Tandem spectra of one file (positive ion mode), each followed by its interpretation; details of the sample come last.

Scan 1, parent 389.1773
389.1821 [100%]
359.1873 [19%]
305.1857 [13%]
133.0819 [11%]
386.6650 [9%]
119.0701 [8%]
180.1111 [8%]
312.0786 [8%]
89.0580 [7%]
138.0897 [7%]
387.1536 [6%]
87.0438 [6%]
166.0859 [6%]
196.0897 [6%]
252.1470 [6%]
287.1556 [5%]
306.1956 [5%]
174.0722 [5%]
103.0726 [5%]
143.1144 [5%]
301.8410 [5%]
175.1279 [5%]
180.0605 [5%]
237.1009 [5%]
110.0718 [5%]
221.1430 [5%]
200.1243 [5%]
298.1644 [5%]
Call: Fragments with one fitting formula: 166.0859 C9H12NO2+, 119.0701 C5H11O3+, 87.0438 C4H7O2+. Retention time: 3.3 min.

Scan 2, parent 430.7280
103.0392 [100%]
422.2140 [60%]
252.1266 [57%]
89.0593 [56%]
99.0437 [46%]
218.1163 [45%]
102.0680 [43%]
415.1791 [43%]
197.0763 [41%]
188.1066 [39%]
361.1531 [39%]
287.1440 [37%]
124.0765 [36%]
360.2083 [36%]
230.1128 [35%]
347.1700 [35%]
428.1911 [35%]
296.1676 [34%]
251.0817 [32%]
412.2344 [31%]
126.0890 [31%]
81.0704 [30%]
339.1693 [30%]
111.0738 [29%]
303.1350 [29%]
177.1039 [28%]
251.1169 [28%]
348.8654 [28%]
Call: Fragments with one fitting formula: 99.0437 C5H7O2+, 89.0593 C4H9O2+. Retention time: 3.4 min.

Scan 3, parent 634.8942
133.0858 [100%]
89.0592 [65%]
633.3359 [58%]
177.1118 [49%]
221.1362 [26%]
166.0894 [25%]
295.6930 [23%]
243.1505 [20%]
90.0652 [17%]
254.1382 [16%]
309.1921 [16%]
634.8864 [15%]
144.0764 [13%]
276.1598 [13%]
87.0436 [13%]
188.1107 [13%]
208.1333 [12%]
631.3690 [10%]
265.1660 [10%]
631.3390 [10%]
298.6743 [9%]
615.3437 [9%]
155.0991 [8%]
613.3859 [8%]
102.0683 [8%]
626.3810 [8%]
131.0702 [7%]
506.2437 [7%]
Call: Fragments with one fitting formula: 144.0764 C5H10N3O2+, 133.0858 C6H13O3+, 131.0702 C6H11O3+, 89.0592 C4H9O2+, 87.0436 C4H7O2+. Retention time: 3.8 min.

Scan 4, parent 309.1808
291.1697 [100%] (C16H23N2O3+ (loss of H2O))
126.0911 [39%] (C7H12NO+)
309.1803 [29%] (C16H25N2O4+ (precursor))
166.0866 [19%]
83.0853 [10%] (C6H11+)
292.1674 [8%]
184.0970 [6%] (C9H14NO3+)
Call: Best ion formula, uncertain: C16H25N2O4+. A better scan would help confirm this. Confidence 0.88. Retention time: 3.4 min.

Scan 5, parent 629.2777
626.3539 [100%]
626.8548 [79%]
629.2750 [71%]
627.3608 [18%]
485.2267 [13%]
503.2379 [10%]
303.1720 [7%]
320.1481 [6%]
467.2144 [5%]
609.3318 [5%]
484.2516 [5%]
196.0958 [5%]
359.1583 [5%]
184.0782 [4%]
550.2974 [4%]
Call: Composition C28H46NaO14+; not identified further. This ion alone may not settle the call. Some main peaks are unassigned, so the spectrum may be mixed. Retention time: 3.8 min.

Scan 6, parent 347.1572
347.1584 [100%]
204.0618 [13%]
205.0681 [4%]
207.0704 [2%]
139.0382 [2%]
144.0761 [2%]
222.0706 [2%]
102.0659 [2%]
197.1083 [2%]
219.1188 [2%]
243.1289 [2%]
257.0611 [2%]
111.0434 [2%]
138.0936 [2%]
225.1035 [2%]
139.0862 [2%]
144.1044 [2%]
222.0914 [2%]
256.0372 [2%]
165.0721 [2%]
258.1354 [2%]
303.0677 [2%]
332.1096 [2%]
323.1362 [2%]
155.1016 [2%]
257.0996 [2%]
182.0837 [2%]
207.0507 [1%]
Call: Fragments with one fitting formula: 144.0761 C5H10N3O2+, 139.0862 C7H11N2O+, 139.0382 C7H7O3+, 111.0434 C6H7O2+, 102.0659 C3H8N3O+. Retention time: 3.2 min.

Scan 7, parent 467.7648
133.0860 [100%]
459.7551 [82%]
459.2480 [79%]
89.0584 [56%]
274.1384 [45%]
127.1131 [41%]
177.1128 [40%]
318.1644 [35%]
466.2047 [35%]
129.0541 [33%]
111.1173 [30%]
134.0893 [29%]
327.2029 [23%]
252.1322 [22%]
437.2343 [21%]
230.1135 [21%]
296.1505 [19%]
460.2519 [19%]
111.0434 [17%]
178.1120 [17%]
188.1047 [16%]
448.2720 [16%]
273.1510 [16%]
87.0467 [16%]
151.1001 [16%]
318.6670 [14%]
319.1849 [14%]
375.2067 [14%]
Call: Fragments with one fitting formula: 129.0541 C6H9O3+, 111.0434 C6H7O2+. Retention time: 3.5 min.

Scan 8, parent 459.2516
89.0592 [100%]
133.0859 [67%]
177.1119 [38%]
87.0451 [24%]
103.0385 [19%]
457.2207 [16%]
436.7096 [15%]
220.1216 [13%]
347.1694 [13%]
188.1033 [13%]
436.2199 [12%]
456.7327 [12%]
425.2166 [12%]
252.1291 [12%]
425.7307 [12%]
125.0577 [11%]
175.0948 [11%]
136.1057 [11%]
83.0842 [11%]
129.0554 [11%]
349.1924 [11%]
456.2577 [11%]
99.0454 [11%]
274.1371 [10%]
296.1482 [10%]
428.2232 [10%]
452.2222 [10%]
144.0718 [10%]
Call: Fragments with one fitting formula: 103.0385 C4H7O3+, 89.0592 C4H9O2+. Retention time: 3.5 min.

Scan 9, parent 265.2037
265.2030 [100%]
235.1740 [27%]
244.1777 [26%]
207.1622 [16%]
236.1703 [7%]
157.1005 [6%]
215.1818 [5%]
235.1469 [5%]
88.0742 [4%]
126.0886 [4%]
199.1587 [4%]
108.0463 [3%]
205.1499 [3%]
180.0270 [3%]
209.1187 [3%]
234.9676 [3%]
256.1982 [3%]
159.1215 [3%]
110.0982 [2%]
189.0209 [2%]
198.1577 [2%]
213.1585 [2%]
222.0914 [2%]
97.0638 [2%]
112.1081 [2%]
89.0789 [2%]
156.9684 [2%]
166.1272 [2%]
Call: Unassigned. Retention time: 3.5 min.

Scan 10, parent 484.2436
359.1585 [100%] (C19H23N2O5+)
484.2432 [36%] (C26H34N3O6+ (precursor))
360.1638 [16%]
271.1444 [11%]
194.0829 [11%] (C13H10N2+•)
331.1613 [10%]
332.1724 [10%]
299.1352 [8%]
482.2304 [8%]
253.1402 [6%]
211.1246 [5%]
482.1947 [5%]
Call: Composition C26H34N3O6+; not identified further. Class: Tetrapyrroles and derivatives. A better scan would help confirm this. Confidence 0.93. Retention time: 4.1 min.

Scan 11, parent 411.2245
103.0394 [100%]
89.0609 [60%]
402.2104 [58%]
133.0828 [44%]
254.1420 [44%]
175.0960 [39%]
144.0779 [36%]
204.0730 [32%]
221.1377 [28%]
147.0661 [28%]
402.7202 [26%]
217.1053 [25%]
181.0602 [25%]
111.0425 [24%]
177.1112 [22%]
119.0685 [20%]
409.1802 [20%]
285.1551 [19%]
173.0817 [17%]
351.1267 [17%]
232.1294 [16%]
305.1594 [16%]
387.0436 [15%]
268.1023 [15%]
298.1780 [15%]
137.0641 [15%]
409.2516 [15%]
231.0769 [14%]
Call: Fragments with one fitting formula: 173.0817 C9H9N4+, 147.0661 C7H7N4+. Retention time: 3.4 min.

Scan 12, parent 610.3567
610.3603 [100%] (C33H48N5O6+ (precursor))
180.1009 [46%] (C10H14NO2+)
319.1639 [26%] (C17H23N2O4+)
303.1704 [22%]
168.1009 [20%] (C9H14NO2+)
301.1582 [14%] (C22H21O+)
133.0837 [12%]
608.3444 [12%]
89.0601 [11%]
308.1979 [7%]
359.1807 [7%]
210.1167 [7%]
317.1505 [7%] (C20H19N3O+•)
320.1729 [6%]
593.3361 [6%]
177.1108 [6%]
303.1341 [5%]
607.3058 [5%]
134.0905 [5%]
221.1371 [5%]
124.0843 [5%]
258.1650 [5%]
302.1567 [4%]
166.0919 [4%]
243.1501 [4%]
80.0542 [4%]
259.1472 [4%] (C20H19+)
309.1641 [4%]
Call: Ion C33H48N5O6+, likely [M+NH4]+ of C33H44N4O6; structure open. Class: Tetrapyrroles and derivatives. A better scan would help confirm this. Confidence 0.79. Retention time: 4.1 min.
Ranked candidates for C33H44N4O6 [M+NH4]+: Urobilinogen, CCC1=C(C)C(Cc2[nH]c(Cc3[nH]c(CC4NC(=O)C(C)=C4CC)c(C)c3CCC(=O)O)c(CCC(=O)O)c2C)NC1=O, p=33% | CCC1=C(C)C(Cc2[nH]c(Cc3[nH]c(CC4NC(=O)C(CC)=C4C)c(C)c3CCC(=O)O)c(CCC(=O)O)c2C)NC1=O, p=3% | other, p=64%

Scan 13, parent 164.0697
164.0691 [100%] (C9H10NO2+ (precursor))
136.0758 [95%] (C8H10NO+ (loss of CO))
137.0814 [7%]
122.0593 [4%] (C7H8NO+ (loss of C2H2O))
149.0647 [4%]
Call: Best ion formula, uncertain: C9H10NO2+. This ion alone may not settle the call. Confidence 0.88. Retention time: 3.2 min.

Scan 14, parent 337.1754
166.0865 [100%] (C9H12NO2+)
89.0575 [96%]
133.0854 [73%]
148.0747 [51%] (C9H10NO+)
319.1647 [47%] (C17H23N2O4+ (loss of H2O))
291.1724 [46%]
126.0909 [44%] (C7H12NO+)
337.1767 [41%] (C17H25N2O5+ (precursor))
177.1149 [39%]
194.0813 [37%] (C10H12NO3+)
155.0981 [34%]
231.1508 [26%]
124.0777 [22%]
164.0698 [22%] (C9H10NO2+)
154.0857 [18%] (C8H12NO2+)
320.1537 [18%]
259.1437 [18%] (C15H19N2O2+ (loss of C2H6O3))
212.0936 [17%]
152.0693 [17%] (C8H10NO2+)
146.0934 [16%]
138.0903 [16%] (C8H12NO+)
156.1026 [15%]
120.0812 [13%] (C8H10N+)
182.0780 [13%]
80.0536 [13%]
102.0667 [12%]
273.1579 [12%] (C16H21N2O2+ (loss of CH2O2 + H2O))
111.0733 [11%]
Call: Best ion formula, uncertain: C17H25N2O5+. This ion alone may not settle the call. Confidence 0.82. Retention time: 3.3 min.

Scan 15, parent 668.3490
193.0479 [100%] (C10H9O4+)
668.3487 [60%] (C30H54NO15+ (precursor))
133.0856 [43%] (C6H13O3+)
149.0238 [33%]
665.4269 [24%]
89.0572 [22%]
659.3877 [21%]
651.3223 [20%]
652.3102 [17%]
194.0542 [16%]
177.1116 [14%] (C8H17O4+)
656.9043 [13%]
237.0750 [11%] (C12H13O5+)
353.2233 [10%]
267.1778 [9%]
166.0925 [9%]
370.1338 [9%] (C13H24NO11+)
540.6068 [9%]
633.3472 [9%]
665.9348 [9%]
397.2313 [9%]
653.3268 [9%]
253.1318 [8%]
622.0182 [8%]
659.8927 [8%]
182.0535 [7%]
266.1530 [7%] (C18H20NO+)
102.0685 [7%]
Call: Ion C30H54NO15+, likely [M+NH4]+ of C30H50O15; structure open. A better scan would help confirm this. Confidence 0.90. Retention time: 3.8 min.

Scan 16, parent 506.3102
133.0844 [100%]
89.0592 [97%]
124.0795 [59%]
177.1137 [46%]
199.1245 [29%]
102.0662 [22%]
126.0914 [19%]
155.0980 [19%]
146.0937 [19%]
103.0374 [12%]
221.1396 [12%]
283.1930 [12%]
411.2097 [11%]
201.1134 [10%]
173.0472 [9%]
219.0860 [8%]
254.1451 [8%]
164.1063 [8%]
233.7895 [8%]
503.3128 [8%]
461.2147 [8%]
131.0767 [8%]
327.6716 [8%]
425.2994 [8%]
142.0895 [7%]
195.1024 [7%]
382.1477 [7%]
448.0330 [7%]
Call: Best ion formula, uncertain: C28H44NO7+. Retention time: 4.0 min.

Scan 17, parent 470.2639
470.2616 [100%] (C26H36N3O5+ (precursor))
345.1804 [74%] (C19H25N2O4+)
345.1423 [22%] (C18H21N2O5+)
272.1484 [13%] (C13H22NO5+)
285.1621 [10%]
346.1782 [10%] (C23H24NO2+)
180.1003 [9%] (C10H14NO2+)
133.0842 [8%]
468.2434 [7%]
126.0916 [7%] (C7H12NO+)
195.0896 [6%]
178.0870 [6%]
344.1655 [6%]
125.0932 [5%]
343.1688 [5%] (C24H23O2+)
221.1388 [4%]
468.2998 [4%]
239.1167 [4%] (C15H15N2O+)
162.0903 [4%] (C10H12NO+)
329.1492 [4%] (C18H21N2O4+)
335.1553 [4%]
168.1009 [3%] (C9H14NO2+)
186.1302 [3%]
197.1045 [3%]
131.0747 [3%]
149.0156 [3%]
265.1663 [3%]
328.1695 [3%]
Call: Best ion formula, uncertain: C26H36N3O5+. Possibly formed in the source. Confidence 0.51. Retention time: 3.8 min.

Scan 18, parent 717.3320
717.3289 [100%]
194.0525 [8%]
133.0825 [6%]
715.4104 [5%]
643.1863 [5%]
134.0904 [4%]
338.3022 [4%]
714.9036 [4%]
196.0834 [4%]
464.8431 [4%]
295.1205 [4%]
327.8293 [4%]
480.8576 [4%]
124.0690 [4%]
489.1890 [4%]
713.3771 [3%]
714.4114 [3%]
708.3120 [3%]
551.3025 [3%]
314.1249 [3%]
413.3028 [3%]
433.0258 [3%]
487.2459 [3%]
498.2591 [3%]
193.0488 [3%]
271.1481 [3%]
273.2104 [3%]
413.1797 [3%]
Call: Best ion formula, uncertain: C32H54NaO16+. This ion alone may not settle the call. Retention time: 3.9 min.

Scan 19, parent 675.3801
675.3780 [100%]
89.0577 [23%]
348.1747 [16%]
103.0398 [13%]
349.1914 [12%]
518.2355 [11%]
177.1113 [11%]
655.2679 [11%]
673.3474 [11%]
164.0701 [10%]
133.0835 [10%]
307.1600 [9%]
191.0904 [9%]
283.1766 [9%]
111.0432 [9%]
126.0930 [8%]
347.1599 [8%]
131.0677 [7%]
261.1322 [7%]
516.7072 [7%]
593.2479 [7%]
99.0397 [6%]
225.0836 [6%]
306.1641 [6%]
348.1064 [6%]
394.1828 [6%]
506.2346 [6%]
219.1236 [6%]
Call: Best ion formula, uncertain: C30H59O16+. A better scan would help confirm this. Retention time: 3.2 min.

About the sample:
Organism or sample type: Homo sapiens
Mass spectrometer: maXis
Study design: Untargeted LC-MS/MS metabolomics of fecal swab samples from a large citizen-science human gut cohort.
Clinical group: unhealthy (not otherwise specified)
Extract: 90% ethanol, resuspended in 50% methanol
Material: feces
Project: AmericanGut3K dataset
Accession: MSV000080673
